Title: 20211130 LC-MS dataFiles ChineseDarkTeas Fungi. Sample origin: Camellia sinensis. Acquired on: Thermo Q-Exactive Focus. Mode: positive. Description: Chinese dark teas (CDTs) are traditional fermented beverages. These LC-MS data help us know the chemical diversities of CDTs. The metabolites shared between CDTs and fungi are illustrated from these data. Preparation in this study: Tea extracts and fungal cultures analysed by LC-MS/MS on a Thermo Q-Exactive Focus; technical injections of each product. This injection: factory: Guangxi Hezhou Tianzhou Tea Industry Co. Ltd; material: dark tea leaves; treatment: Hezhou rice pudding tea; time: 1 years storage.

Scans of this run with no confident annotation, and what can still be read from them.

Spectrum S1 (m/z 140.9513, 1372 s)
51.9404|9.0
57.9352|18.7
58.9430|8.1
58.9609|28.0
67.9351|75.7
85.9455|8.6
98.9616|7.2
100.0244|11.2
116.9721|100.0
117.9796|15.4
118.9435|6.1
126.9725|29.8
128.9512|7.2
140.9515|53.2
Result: Likely inorganic or metal-containing ion.

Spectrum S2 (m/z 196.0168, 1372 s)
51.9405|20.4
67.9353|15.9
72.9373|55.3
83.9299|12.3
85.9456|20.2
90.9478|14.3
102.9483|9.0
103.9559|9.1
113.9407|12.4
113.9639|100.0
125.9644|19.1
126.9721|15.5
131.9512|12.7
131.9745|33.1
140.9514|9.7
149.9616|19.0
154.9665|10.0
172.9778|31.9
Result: Likely inorganic or metal-containing ion.

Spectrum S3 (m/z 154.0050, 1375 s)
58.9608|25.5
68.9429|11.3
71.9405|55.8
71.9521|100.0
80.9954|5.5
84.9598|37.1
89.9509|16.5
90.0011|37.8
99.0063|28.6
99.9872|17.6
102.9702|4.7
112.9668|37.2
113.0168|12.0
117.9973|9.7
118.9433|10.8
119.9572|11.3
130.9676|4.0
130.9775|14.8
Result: Likely inorganic or metal-containing ion.

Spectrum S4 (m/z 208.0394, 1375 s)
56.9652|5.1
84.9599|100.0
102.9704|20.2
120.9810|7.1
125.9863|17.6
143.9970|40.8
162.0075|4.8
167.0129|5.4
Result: Probably not a sample metabolite as such: calcium adduct ion, CaC7H10N3O2+.

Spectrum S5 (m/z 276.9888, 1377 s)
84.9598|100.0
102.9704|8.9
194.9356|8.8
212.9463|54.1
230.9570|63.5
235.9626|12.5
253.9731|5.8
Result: Likely inorganic or metal-containing ion.

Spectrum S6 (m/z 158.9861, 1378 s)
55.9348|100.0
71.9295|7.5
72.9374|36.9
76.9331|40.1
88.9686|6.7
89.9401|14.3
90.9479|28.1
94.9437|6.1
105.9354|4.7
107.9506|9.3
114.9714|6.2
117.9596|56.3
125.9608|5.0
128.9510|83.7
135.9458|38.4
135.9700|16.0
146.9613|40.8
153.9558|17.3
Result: Likely inorganic or metal-containing ion.

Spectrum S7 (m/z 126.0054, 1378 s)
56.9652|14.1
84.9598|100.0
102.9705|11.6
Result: Likely inorganic or metal-containing ion.

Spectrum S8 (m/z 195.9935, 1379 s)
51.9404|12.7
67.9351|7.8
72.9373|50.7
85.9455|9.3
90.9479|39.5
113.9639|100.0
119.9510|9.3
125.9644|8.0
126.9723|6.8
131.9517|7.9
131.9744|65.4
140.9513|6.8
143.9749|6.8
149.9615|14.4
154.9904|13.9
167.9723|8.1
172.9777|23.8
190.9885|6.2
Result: Likely inorganic or metal-containing ion.

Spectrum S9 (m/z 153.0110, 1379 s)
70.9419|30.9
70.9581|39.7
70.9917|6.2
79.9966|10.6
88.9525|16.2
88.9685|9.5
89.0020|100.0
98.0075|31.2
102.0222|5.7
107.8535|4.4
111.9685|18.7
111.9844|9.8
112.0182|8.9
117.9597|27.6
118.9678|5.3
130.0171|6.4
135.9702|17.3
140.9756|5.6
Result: Likely inorganic or metal-containing ion. This scan alone may not settle the call.

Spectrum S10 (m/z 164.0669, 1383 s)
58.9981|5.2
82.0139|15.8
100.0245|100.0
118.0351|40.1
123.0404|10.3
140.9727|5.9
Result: Probably not a sample metabolite as such: magnesium adduct ion, MgC6H10N3O+.

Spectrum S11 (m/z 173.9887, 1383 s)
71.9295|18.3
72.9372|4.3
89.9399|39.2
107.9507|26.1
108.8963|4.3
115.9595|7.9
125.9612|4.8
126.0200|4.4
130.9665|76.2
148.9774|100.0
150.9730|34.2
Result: Likely inorganic or metal-containing ion.

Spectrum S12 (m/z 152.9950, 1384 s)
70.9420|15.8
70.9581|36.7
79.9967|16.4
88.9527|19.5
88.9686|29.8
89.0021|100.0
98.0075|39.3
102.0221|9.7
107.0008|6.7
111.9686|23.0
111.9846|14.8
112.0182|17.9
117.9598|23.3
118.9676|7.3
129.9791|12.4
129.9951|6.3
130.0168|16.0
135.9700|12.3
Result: Likely inorganic or metal-containing ion. This scan alone may not settle the call.

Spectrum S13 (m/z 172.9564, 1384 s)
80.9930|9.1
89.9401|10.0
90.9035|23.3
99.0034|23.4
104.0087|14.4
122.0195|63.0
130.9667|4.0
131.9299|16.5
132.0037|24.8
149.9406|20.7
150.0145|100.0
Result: Likely inorganic or metal-containing ion. This scan alone may not settle the call.

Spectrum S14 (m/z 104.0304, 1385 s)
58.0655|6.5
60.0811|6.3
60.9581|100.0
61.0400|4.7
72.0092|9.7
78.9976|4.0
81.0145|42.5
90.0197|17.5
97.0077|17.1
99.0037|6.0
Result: Formula: undetermined. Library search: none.

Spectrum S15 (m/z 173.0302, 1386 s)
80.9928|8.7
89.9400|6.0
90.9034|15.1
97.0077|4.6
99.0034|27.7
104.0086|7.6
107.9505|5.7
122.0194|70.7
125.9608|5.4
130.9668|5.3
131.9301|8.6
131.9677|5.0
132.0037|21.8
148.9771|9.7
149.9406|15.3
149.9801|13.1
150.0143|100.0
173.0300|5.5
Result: Likely inorganic or metal-containing ion. This scan alone may not settle the call.

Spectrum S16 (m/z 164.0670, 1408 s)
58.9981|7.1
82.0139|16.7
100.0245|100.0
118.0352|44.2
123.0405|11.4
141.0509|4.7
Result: Probably not a sample metabolite as such: magnesium adduct ion, MgC6H10N3O+.

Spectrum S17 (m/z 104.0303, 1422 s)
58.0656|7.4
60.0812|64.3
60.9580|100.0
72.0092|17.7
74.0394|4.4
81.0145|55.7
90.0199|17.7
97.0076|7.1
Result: Formula: undetermined. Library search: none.

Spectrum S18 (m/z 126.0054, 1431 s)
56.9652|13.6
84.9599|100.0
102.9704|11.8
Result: Likely inorganic or metal-containing ion.

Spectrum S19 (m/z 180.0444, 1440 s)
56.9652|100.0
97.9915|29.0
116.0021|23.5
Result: Probably not a sample metabolite as such: calcium adduct ion, CaC6H10N3O+.

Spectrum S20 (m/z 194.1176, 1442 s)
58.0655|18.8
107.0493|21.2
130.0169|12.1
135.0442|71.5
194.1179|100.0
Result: Tentatively (4-carboxyphenyl)methyl-trimethylazanium, C[N+](C)(C)Cc1ccc(C(=O)O)cc1 or a related isomer (C11H16NO2, [M]+).
Peak assignments: 194.1179 C11H16NO2+ precursor; 135.0442 C8H7O2+; 107.0493 C7H7O+; 58.0655 C3H8N+
Structure candidates for C11H16NO2 [M]+, most likely first: 34% (4-carboxyphenyl)methyl-trimethylazanium, C[N+](C)(C)Cc1ccc(C(=O)O)cc1; 6% (3-carboxyphenyl)methyl-trimethylazanium, C[N+](C)(C)Cc1cccc(C(=O)O)c1; 60% something else

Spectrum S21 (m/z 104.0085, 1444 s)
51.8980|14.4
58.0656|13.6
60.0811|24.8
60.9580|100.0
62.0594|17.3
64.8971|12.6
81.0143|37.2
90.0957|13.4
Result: Formula: undetermined. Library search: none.

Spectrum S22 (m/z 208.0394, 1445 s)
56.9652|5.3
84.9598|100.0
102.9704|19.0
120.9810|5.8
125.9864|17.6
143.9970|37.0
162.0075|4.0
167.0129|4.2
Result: Probably not a sample metabolite as such: calcium adduct ion, CaC7H10N3O2+.

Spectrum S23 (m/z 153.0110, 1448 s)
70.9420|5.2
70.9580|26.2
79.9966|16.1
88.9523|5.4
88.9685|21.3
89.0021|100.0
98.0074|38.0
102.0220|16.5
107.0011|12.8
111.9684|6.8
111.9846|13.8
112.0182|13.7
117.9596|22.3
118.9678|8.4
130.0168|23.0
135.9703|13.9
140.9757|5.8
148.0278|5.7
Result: Likely inorganic or metal-containing ion. This scan alone may not settle the call.

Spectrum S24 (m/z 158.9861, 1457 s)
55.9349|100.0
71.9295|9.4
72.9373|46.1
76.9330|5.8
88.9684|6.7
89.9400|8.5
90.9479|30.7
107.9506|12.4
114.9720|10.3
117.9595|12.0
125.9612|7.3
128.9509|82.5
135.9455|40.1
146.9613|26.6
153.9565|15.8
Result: Likely inorganic or metal-containing ion.

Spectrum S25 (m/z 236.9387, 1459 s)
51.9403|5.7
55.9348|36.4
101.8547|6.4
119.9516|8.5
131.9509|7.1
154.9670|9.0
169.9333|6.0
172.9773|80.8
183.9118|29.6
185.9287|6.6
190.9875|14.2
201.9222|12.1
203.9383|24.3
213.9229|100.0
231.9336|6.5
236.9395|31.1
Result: Likely inorganic or metal-containing ion.
